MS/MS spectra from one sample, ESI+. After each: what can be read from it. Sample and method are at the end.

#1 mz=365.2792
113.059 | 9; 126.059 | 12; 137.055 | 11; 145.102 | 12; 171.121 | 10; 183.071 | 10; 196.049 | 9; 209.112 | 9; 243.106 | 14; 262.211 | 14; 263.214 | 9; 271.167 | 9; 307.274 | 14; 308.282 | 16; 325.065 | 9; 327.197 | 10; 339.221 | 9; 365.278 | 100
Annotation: Ion formula probably C19H38N2NaO3+. This scan alone may not settle the call. tR 4.6 min.

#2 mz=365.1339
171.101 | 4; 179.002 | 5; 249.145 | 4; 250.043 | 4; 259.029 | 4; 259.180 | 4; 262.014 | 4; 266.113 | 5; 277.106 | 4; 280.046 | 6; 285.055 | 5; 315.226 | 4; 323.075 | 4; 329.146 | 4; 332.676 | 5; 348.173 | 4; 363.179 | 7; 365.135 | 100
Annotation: Ion formula probably C20H22NaO5+. This ion alone may not settle the call. tR 4.6 min.

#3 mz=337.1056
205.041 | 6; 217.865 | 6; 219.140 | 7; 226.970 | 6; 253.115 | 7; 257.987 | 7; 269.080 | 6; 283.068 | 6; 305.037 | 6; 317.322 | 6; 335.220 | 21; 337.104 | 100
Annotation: Ion formula probably C18H18NaO5+. This ion alone may not settle the call. tR 4.6 min.

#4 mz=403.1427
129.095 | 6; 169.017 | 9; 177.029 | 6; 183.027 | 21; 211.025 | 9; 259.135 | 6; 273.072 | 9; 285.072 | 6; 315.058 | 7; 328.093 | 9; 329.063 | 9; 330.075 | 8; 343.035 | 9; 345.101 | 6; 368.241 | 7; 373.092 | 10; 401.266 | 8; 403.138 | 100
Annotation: [M+H]+ of C21H22O8; best candidate, uncertain: Nobiletin, COc1ccc(-c2cc(=O)c3c(OC)c(OC)c(OC)c(OC)c3o2)cc1OC. tR 4.6 min.
Peak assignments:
  403.138 C21H23O8+ precursor
  373.092 C19H17O8+ (C2H6 lost)
  329.063 C17H13O7+ (C4H10O lost)
  285.072 C16H13O5+ (C5H10O3 lost)
  273.072 C15H13O5+ (C6H10O3 lost)
  211.025 C9H7O6+ (C12H16O2 lost)
  183.027 C8H7O5+
Structure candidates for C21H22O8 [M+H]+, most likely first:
  Nobiletin, COc1ccc(-c2cc(=O)c3c(OC)c(OC)c(OC)c(OC)c3o2)cc1OC (0.56)
  something else (0.44)

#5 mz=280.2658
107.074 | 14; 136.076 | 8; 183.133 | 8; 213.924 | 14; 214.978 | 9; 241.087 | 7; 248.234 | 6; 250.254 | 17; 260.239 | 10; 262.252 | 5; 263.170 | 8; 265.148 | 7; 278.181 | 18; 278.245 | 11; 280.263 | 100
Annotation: Ion formula probably C18H34NO+. This scan alone may not settle the call. tR 4.7 min.

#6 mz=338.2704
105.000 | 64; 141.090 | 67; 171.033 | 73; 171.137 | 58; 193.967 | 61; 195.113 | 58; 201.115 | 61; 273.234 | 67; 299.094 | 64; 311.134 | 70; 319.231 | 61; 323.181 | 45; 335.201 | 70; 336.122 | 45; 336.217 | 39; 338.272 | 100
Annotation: Ion formula probably C20H36NO3+. This scan alone may not settle the call. tR 4.7 min.

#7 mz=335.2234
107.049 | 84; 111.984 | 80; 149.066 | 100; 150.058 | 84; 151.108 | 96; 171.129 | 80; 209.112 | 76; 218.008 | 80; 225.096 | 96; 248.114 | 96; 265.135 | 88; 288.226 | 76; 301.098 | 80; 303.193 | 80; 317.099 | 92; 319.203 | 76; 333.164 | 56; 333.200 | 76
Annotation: Ion formula probably C20H31O4+. This scan alone may not settle the call. tR 4.8 min.

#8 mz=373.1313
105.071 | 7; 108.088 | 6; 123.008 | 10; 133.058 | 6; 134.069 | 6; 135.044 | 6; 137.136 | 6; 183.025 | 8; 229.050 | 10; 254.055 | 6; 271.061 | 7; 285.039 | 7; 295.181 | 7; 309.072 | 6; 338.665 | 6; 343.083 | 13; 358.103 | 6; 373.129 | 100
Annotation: Tentatively Tangeritin, COc1ccc(-c2cc(=O)c3c(OC)c(OC)c(OC)c(OC)c3o2)cc1 or a related isomer (C20H20O7, [M+H]+). tR 4.9 min.

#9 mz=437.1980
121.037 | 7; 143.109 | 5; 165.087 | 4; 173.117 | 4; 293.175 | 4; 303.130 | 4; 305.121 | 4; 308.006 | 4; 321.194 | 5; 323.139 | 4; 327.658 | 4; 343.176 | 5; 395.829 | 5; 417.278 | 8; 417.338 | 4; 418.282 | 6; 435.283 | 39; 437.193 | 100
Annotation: Ion formula probably C22H27FN4NaO3+. This ion alone may not settle the call. tR 5.1 min.

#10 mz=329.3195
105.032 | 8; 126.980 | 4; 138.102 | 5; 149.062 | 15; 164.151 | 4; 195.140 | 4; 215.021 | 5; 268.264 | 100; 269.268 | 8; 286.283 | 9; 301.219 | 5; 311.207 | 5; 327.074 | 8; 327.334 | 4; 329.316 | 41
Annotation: Tentatively N,N-dimethyl-3-(tetradecanoylamino)propan-1-amine oxide, CCCCCCCCCCCCCC(=O)NCCC[N+](C)(C)[O-] or a related isomer (C19H40N2O2, [M+H]+). tR 5.1 min.
Peak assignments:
  329.316 C19H41N2O2+ precursor
  268.264 C17H34NO+ (C2H7NO lost)
Structure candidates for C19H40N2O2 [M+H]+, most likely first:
  N,N-dimethyl-3-(tetradecanoylamino)propan-1-amine oxide, CCCCCCCCCCCCCC(=O)NCCC[N+](C)(C)[O-] (0.64)
  something else (0.36)

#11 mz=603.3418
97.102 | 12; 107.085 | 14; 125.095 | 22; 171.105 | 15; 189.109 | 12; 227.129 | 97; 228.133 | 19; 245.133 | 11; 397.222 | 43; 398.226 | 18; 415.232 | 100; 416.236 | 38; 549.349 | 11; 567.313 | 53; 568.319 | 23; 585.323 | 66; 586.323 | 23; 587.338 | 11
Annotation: Ion formula probably C30H51O12+. tR 5.2 min.
Peak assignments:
  585.323 C30H49O11+ (H2O lost)
  567.313 C30H47O10+ (2 H2O lost)
  415.232 C21H35O8+ (C9H16O4 lost)
  397.222 C21H33O7+
  245.133 C19H17+
  227.129 C12H19O4+
  189.109 C9H17O4+
  125.095 C8H13O+
  107.085 C8H11+
  97.102 C7H13+

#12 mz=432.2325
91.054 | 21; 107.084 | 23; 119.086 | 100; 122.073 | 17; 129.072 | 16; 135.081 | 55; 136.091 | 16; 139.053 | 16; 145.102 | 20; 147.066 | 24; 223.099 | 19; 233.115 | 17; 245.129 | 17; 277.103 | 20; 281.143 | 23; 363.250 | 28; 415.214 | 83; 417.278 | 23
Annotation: Ion formula probably C22H35NNaO6+. This ion alone may not settle the call. tR 5.2 min.
Peak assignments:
  363.250 C22H35O4+ (NNaO2 lost)
  245.129 C19H17+ (C3H18NNaO6 lost)
  147.066 C6H11O4+
  145.102 C11H13+
  139.053 C11H7+
  135.081 C9H11O+
  119.086 C9H11+
  91.054 C7H7+

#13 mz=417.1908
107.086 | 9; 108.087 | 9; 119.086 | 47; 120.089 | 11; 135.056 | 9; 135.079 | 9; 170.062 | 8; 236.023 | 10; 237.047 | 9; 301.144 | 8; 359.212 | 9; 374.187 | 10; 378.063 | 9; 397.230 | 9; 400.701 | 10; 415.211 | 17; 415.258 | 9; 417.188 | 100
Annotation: Ion formula probably C23H29O7+. This scan alone may not settle the call. tR 5.2 min.

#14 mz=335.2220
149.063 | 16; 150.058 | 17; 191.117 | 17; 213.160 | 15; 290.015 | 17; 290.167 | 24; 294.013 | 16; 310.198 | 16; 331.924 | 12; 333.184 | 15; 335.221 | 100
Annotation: Ion formula probably C20H31O4+. This scan alone may not settle the call. Much of the strong signal is not assigned to this ion. tR 5.3 min.

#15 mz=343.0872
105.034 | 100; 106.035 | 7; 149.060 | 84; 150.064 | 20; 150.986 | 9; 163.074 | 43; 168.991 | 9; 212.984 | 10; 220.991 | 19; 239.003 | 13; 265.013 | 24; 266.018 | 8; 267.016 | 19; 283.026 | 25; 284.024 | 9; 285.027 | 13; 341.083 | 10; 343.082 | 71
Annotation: Probably not a sample metabolite as such: calcium adduct ion, CaC14H23O5S+. tR 5.4 min.

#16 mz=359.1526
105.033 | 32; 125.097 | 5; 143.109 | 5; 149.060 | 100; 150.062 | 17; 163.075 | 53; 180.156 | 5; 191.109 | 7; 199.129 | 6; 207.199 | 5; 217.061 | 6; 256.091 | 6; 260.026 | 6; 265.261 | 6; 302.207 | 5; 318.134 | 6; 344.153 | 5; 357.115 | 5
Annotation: [M+H]+ of C20H22O6, probably Triethylene glycol dibenzoate, O=C(OCCOCCOCCOC(=O)c1ccccc1)c1ccccc1. tR 5.4 min.
Peak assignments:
  163.075 C10H11O2+ (C10H12O4 lost)
  149.060 C9H9O2+
  105.033 C7H5O+ benzoyl
Structure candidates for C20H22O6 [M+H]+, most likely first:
  Triethylene glycol dibenzoate, O=C(OCCOCCOCCOC(=O)c1ccccc1)c1ccccc1 (0.71)
  something else (0.29)

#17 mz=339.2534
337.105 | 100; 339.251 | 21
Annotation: Ion formula probably C18H36NaO4+. This scan alone may not settle the call. Much of the strong signal is not assigned to this ion. tR 5.4 min.

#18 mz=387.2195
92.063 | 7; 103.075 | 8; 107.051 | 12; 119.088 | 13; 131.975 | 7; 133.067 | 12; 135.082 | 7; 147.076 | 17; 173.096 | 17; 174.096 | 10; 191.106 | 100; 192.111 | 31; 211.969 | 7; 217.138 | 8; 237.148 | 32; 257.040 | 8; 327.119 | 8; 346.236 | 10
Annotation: Likely formula C23H30O5 ([M+H]+, ion C23H31O5+). tR 5.5 min.
Peak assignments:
  237.148 C14H21O3+ (C9H10O2 lost)
  191.106 C12H15O2+ (C11H16O3 lost)
  173.096 C12H13O+
  103.075 C5H11O2+
Structure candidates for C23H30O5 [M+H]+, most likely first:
  CCOCC(O)COc1ccc(C(C)(C)c2ccc(OCC3CO3)cc2)cc1 (0.50)
  something else (0.50)

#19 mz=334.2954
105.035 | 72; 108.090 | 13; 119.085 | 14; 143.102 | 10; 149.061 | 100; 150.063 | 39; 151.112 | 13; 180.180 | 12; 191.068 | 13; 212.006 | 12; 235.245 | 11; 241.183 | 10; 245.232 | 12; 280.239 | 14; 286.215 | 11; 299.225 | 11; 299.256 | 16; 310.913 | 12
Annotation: Composition C18H40NO4+; not identified further. This ion alone may not settle the call. Much of the strong signal is not assigned to this ion. tR 5.6 min.

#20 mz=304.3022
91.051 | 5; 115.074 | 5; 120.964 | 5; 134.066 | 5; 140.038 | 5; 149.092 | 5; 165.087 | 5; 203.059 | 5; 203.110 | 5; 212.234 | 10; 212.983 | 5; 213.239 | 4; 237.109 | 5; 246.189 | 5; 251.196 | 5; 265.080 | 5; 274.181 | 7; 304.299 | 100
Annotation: Composition C21H38N+; not identified further. This scan alone may not settle the call. tR 5.6 min.

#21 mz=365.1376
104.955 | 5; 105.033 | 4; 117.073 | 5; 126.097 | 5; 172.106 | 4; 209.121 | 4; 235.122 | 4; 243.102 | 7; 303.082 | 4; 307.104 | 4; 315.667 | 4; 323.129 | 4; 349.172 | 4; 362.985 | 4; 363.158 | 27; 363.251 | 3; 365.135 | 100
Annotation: Ion formula probably C20H22NaO5+. This ion alone may not settle the call. tR 5.6 min.

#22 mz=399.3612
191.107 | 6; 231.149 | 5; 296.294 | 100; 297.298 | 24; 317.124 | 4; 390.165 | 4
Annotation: [M+H]+ of C23H46N2O3; probably pendecamaine, CCCCCCCCCCCCCCCC(=O)NCCC[N+](C)(C)CC(=O)[O-] or a near isomer. This scan alone may not settle the call. tR 5.7 min.
Peak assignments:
  296.294 C19H38NO+ (C4H9NO2 lost)
  191.107 C12H15O2+
Structure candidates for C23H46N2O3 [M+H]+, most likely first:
  pendecamaine, CCCCCCCCCCCCCCCC(=O)NCCC[N+](C)(C)CC(=O)[O-] (0.70)
  something else (0.30)

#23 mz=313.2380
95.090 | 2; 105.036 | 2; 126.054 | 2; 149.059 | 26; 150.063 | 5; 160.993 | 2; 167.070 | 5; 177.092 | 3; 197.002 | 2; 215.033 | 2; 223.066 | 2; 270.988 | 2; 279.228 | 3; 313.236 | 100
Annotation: Ion formula probably C18H33O4+. This scan alone may not settle the call. tR 5.9 min.
Peak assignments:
  313.236 C18H33O4+ precursor
  167.070 C9H11O3+ (C9H22O lost)
  149.059 C9H9O2+ (C9H24O2 lost)

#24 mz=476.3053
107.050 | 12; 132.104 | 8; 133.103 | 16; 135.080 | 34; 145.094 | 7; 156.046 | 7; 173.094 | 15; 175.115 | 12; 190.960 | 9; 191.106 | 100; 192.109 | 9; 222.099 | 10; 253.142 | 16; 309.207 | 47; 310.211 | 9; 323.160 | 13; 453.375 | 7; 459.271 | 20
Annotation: Likely formula C27H38O6 ([M+NH4]+, ion C27H42NO6+). tR 6.1 min.
Peak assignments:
  459.271 C27H39O6+ (NH3 lost)
  309.207 C18H29O4+ (C9H13NO2 lost)
  253.142 C14H21O4+
  191.106 C12H15O2+
  173.094 C12H13O+
  135.080 C9H11O+
  107.050 C7H7O+
Structure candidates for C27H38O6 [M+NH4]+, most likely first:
  CCCCOCCOCC(O)COc1ccc(C(C)(C)c2ccc(OCC3CO3)cc2)cc1 (0.39)
  something else (0.61)

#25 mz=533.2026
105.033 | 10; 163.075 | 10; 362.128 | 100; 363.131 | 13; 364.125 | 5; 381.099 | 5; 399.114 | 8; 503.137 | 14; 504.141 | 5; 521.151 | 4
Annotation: [M+H]+ of C26H25FN8O4; best candidate, uncertain: C#CCN(Cc1cc2c(=O)[nH]c(C)nc2cc1C)c1ccc(C(=O)NC(CCc2nn[nH]n2)C(=O)O)c(F)c1. This scan alone may not settle the call. tR 6.1 min.
Structure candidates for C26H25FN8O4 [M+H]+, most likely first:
  C#CCN(Cc1cc2c(=O)[nH]c(C)nc2cc1C)c1ccc(C(=O)NC(CCc2nn[nH]n2)C(=O)O)c(F)c1 (0.50)
  something else (0.50)

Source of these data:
Species: Homo sapiens
Instrument: maXis
Study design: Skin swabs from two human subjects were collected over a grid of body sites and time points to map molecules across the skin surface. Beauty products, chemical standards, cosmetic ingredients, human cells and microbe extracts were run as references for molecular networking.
Run details: material: skin swab
Study: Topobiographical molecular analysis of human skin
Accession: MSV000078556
